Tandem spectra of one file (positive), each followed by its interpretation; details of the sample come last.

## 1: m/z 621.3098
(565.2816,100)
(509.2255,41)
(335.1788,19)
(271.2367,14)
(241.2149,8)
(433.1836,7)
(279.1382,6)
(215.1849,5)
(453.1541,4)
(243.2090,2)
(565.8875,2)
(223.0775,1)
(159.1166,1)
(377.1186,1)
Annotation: Ion C33H51O7P2+, likely [M+H]+ of C33H50O7P2; structure open. Likely class: Benzene and substituted derivatives. A better scan would help confirm this. Estimated probability 0.89. RT = 12.3 min.
Structure candidates for C33H50O7P2 [M+H]+, most likely first: CC(C)(C)c1ccc(OP2OCC3(CO2)COP(=O)(Oc2ccc(C(C)(C)C)cc2C(C)(C)C)OC3)c(C(C)(C)C)c1 29%; CC(C)(C)c1ccc(OP2(=O)OCC3(CO2)COP(=O)(c2ccc(C(C)(C)C)cc2C(C)(C)C)OC3)c(C(C)(C)C)c1 (in silico) 3%; something else 68%
Annotated peaks: 565.2816: C30H47O6P2+ (loss of C3H4O); 335.1788: C26H23+; 279.1382: C19H19O2+

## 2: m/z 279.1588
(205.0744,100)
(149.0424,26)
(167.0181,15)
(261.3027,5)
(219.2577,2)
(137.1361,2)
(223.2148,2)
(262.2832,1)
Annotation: Ion formula probably C16H23O4+. A better scan would help confirm this. Much of the strong signal is not assigned to this ion. RT = 11.9 min

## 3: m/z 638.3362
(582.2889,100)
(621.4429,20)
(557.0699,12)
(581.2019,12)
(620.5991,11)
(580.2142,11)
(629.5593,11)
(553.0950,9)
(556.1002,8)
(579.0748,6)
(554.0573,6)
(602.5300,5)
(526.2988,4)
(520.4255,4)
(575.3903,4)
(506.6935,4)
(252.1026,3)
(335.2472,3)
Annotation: Ion formula probably C33H54NO7P2+. This ion alone may not settle the call. RT = 12.4 min

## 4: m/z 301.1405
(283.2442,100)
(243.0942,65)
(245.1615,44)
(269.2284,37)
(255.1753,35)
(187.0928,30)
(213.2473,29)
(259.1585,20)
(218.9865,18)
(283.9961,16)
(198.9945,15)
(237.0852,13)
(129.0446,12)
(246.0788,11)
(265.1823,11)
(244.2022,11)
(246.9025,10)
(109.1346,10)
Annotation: Ion formula probably C16H22NaO4+. A better scan would help confirm this. Much of the strong signal is not assigned to this ion. RT = 12.6 min

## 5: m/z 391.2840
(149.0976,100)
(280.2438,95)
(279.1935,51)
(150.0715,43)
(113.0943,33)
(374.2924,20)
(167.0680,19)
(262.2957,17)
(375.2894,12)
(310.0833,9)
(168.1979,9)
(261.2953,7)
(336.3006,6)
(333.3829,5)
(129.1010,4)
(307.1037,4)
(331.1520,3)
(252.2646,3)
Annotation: Ion formula probably C24H39O4+. A better scan would help confirm this. Much of the strong signal is not assigned to this ion. RT = 13.2 min

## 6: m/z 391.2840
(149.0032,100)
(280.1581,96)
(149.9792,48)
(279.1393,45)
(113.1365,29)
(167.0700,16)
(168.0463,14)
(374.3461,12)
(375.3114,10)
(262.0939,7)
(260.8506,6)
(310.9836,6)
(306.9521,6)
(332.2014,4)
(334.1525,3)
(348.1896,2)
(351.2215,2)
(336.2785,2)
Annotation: Ion formula probably C24H39O4+. A better scan would help confirm this. Much of the strong signal is not assigned to this ion. RT = 12.6 min

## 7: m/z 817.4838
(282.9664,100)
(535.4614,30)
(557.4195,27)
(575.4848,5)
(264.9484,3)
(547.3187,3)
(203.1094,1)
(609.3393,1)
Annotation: Ion formula probably C40H75NaO13P+. A better scan would help confirm this. RT = 13.8 min

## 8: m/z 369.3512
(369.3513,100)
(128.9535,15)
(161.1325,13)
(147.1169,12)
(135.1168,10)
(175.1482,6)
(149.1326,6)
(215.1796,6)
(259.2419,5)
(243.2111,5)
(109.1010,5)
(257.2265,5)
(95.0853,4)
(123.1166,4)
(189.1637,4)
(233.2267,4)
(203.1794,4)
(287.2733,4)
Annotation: [M+H-H2O]+ of C27H46O; best candidate, uncertain: Cholesterol, CC(C)CCCC(C)C1CCC2C3CC=C4CC(O)CCC4(C)C3CCC12C. Likely class: Steroids and steroid derivatives. Estimated probability 0.61. RT = 13.4 min.
Structure candidates for C27H46O [M+H-H2O]+, most likely first: Cholesterol, CC(C)CCCC(C)C1CCC2C3CC=C4CC(O)CCC4(C)C3CCC12C 61%; something else 39%
Annotated peaks: 369.3513: precursor; 287.2733: C21H35+ (loss of C6H10); 259.2419: C19H31+ (loss of C8H14); 257.2265: C19H29+ (loss of C8H16); 243.2111: C18H27+ (loss of C9H18); 233.2267: C17H29+ (loss of C10H16); 215.1796: C16H23+ (loss of C11H22); 203.1794: C15H23+ (loss of C12H22); 189.1637: C14H21+ (loss of C13H24); 175.1482: C13H19+ (loss of C14H26); 161.1325: C12H17+; 149.1326: C11H17+; 147.1169: C11H15+; 135.1168: C10H15+; 123.1166: C9H15+; 109.1010: C8H13+; 95.0853: C7H11+

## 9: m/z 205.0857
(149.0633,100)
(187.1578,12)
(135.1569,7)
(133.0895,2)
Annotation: Ion formula probably C12H13O3+. A better scan would help confirm this. Much of the strong signal is not assigned to this ion. RT = 13.7 min

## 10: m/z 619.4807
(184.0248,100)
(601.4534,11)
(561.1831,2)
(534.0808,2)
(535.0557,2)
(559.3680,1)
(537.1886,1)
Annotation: Ion formula probably C33H68N2O6P+. A better scan would help confirm this. RT = 11.7 min

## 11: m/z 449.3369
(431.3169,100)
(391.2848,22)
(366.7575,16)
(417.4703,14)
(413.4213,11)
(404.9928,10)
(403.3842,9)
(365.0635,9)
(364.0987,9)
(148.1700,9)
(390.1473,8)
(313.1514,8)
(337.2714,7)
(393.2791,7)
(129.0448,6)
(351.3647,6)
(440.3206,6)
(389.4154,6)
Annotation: Ion formula probably C26H45N2O4+. A better scan would help confirm this. Much of the strong signal is not assigned to this ion. RT = 11.9 min

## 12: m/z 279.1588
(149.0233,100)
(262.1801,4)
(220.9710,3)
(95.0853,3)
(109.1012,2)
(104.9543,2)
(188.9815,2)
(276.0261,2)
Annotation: Ion C16H23O4+, likely [M+H]+ of C16H22O4; structure open. Likely class: Benzene and substituted derivatives. Estimated probability 0.96. RT = 12.9 min.
Structure candidates for C16H22O4 [M+H]+, most likely first: Dibutyl phthalate, CCCCOC(=O)c1ccccc1C(=O)OCCCC 30%; Diisobutyl phthalate, CC(C)COC(=O)c1ccccc1C(=O)OCC(C)C 11%; MEHP, CCCCC(CC)COC(=O)c1ccccc1C(=O)O 8%; Octyl hydrogen phthalate, CCCCCCCCOC(=O)c1ccccc1C(=O)O 5%; something else 46%
Annotated peaks: 149.0233: C8H5O3+ (loss of C8H18O)

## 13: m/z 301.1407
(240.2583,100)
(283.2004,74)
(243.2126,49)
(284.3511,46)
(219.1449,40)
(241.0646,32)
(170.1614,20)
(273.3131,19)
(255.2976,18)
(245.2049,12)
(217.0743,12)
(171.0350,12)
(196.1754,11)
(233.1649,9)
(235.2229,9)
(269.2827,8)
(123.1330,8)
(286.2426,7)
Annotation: Composition C16H22NaO4+; not identified further. This ion alone may not settle the call. Much of the strong signal is not assigned to this ion. RT = 13.2 min

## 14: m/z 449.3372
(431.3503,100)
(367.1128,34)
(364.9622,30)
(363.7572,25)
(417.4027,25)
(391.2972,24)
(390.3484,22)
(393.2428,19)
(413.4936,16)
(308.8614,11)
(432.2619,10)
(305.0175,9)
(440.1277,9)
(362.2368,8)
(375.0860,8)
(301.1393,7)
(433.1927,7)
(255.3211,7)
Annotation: Ion formula probably C26H45N2O4+. A better scan would help confirm this. Much of the strong signal is not assigned to this ion. RT = 13.0 min

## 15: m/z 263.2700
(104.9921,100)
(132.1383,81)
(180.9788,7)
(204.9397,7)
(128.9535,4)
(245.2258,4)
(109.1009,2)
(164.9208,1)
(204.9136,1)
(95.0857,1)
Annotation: Ion formula probably C14H35N2O2+. A better scan would help confirm this. Much of the strong signal is not assigned to this ion. RT = 13.4 min

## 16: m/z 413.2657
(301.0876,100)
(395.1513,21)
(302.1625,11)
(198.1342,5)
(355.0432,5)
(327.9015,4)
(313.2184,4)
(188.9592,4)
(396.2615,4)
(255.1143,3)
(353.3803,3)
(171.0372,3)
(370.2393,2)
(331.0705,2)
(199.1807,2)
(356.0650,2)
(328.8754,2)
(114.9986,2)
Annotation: Ion formula probably C24H38NaO4+. A better scan would help confirm this. RT = 12.0 min

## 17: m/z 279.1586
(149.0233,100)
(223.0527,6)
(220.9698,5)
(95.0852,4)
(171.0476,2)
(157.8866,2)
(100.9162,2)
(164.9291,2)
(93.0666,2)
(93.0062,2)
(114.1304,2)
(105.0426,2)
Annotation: Ion C16H23O4+, likely [M+H]+ of C16H22O4; structure open. Likely class: Benzene and substituted derivatives. Estimated probability 0.94. RT = 12.3 min.
Structure candidates for C16H22O4 [M+H]+, most likely first: Dibutyl phthalate, CCCCOC(=O)c1ccccc1C(=O)OCCCC 30%; Diisobutyl phthalate, CC(C)COC(=O)c1ccccc1C(=O)OCC(C)C 11%; MEHP, CCCCC(CC)COC(=O)c1ccccc1C(=O)O 8%; Octyl hydrogen phthalate, CCCCCCCCOC(=O)c1ccccc1C(=O)O 5%; something else 46%
Annotated peaks: 149.0233: C8H5O3+ (loss of C8H18O); 95.0852: C7H11+ (loss of C9H12O4)

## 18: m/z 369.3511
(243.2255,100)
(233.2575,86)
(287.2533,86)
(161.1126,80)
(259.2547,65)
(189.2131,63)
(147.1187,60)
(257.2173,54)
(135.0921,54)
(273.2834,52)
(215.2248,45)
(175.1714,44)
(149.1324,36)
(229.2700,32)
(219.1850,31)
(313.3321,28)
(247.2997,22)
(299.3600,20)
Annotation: Composition C27H45+; not identified further. A better scan would help confirm this. Much of the strong signal is not assigned to this ion. RT = 13.8 min

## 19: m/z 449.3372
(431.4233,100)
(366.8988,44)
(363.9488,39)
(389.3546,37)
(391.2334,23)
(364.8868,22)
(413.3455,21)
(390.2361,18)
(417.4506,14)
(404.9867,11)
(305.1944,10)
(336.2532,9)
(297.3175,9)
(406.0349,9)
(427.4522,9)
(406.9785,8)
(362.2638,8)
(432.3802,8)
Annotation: Ion formula probably C26H45N2O4+. A better scan would help confirm this. Much of the strong signal is not assigned to this ion. RT = 13.5 min

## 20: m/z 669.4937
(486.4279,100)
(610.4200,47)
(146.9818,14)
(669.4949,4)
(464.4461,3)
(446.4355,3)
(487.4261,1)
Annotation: A weak lead: SM 30:1;O2, C35H71N2O6P, [M+Na]+. Estimated probability 0.54. RT = 13.6 min.
Annotated peaks: 669.4949: precursor; 610.4200: C32H62NNaO6P+ (loss of C3H9N); 486.4279: C30H57NNaO2+ (loss of C5H14NO4P); 146.9818: C2H5NaO4P+

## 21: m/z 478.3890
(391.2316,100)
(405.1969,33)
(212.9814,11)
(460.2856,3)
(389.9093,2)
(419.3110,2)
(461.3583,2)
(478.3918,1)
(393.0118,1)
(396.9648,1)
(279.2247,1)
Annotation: Ion formula probably C29H52NO4+. A better scan would help confirm this. Much of the strong signal is not assigned to this ion. RT = 11.8 min

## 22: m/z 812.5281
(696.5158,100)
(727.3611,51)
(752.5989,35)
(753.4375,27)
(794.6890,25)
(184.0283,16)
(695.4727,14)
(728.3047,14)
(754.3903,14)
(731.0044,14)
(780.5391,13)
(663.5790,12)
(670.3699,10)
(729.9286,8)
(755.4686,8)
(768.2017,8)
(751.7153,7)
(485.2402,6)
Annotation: Ion formula probably C40H79NO13P+. This ion alone may not settle the call. RT = 14.0 min

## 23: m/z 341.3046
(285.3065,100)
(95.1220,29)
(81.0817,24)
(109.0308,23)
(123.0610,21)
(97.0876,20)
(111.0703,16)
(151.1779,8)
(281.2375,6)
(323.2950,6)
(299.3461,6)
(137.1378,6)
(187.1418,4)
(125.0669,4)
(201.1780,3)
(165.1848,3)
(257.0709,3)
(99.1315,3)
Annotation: Composition C21H41O3+; not identified further. A better scan would help confirm this. Much of the strong signal is not assigned to this ion. RT = 11.9 min

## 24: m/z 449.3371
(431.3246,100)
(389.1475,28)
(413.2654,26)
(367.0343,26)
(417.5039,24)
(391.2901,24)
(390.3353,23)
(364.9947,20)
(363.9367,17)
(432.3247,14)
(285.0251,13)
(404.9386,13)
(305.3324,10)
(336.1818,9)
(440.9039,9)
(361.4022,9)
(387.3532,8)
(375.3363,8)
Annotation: Ion formula probably C26H45N2O4+. Much of the strong signal is not assigned to this ion. RT = 12.5 min

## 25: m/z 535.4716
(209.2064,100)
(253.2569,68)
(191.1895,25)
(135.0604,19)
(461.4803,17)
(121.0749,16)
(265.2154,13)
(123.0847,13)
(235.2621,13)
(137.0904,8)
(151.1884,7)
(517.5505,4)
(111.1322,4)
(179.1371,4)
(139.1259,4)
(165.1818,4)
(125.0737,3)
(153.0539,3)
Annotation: Composition C34H63O4+; not identified further. A better scan would help confirm this. RT = 13.8 min

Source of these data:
Species: Homo sapiens
Mass spectrometer: LTQ Velos ETD
Study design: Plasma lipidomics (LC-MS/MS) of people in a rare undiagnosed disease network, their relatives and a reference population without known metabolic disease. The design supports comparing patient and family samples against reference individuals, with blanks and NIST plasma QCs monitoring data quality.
Material: blood plasma
Method: LC-MS/MS lipidomics positive mode
Clinical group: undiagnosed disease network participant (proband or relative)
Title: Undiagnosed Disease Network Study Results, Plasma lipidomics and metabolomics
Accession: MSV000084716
